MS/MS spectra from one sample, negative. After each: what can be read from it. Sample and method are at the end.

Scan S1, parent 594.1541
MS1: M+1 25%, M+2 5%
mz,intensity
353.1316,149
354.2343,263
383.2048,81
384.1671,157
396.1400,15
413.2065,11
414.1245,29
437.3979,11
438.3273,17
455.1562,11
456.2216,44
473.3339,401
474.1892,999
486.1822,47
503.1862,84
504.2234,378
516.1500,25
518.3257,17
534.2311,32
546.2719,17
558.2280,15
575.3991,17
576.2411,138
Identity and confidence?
Tentative composition C27H29O15-. The selected precursor is its M+1 isotope peak. Retention 2258 s. CE 35.

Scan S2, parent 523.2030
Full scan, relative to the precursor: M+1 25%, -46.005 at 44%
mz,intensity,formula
156.9130,14,
174.8732,10,
182.9108,13,
184.2290,11,
319.2946,10,
325.1969,18,
343.3936,38,
346.2205,27,
347.1879,14,
361.2442,62,
444.3012,24,
462.2435,25,
463.3373,21,
477.1993,999,C21H33O12- (CH2O2 lost)
485.9908,14,
487.1074,28,
504.2811,67,
505.3558,72,
Annotation?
Tentative composition C22H35O14-. Retention 2206 s. CE 35.

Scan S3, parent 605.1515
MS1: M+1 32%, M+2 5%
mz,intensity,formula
269.0671,999,C12H13O7-
311.1829,47,
443.2018,46,
455.2139,25,
473.1756,320,
545.2086,77,
563.2545,317,
587.3142,16,
Best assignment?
Tentative composition C28H29O15-. Retention 2475 s. CE 35.

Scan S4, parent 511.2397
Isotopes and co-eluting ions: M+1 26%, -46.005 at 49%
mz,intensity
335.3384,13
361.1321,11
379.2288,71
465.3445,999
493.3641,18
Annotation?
Tentative composition C22H39O13-. A better scan would help confirm this. Some main peaks are unassigned, so the spectrum may be mixed. Retention 2342 s. CE 35.

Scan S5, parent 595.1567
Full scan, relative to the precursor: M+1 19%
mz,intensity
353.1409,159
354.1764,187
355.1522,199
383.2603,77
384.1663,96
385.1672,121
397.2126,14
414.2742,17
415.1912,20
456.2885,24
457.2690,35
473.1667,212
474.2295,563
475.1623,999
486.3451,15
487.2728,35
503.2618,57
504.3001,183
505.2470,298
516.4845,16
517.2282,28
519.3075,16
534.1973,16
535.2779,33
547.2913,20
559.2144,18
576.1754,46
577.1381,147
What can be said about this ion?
Tentative composition C27H29O15-. The selected precursor is its M+2 isotope peak. Retention 2258 s. CE 35.

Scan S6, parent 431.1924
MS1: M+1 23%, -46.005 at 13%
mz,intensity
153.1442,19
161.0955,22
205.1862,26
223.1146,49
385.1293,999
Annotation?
Tentative composition C20H31O10-. A better scan would help confirm this. Some main peaks are unassigned, so the spectrum may be mixed. Retention 2386 s. CE 35.

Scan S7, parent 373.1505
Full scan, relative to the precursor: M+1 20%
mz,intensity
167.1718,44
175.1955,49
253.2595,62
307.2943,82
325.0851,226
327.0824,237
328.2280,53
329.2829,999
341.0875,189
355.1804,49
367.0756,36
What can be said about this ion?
Tentative composition C17H25O9-. A better scan would help confirm this. Some main peaks are unassigned, so the spectrum may be mixed. Retention 2255 s. CE 35.

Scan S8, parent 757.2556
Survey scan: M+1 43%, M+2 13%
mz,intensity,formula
355.0754,999,
401.2491,138,C28H33O2-
Identity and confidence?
Tentative composition C34H45O19-. A better scan would help confirm this. Retention 2297 s. CE 35.

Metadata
Listed for the study as a whole: Petroselinum crispum, blank sample
MS platform: LTQ-FT (Thermo Fisher Scientific)
Run details: tissue: shoot; organism: Petroselinum crispum; treatment: greenhouse grown, 34S labeled; cultivar: Paramount
Title: LC-MS analysis of parsley
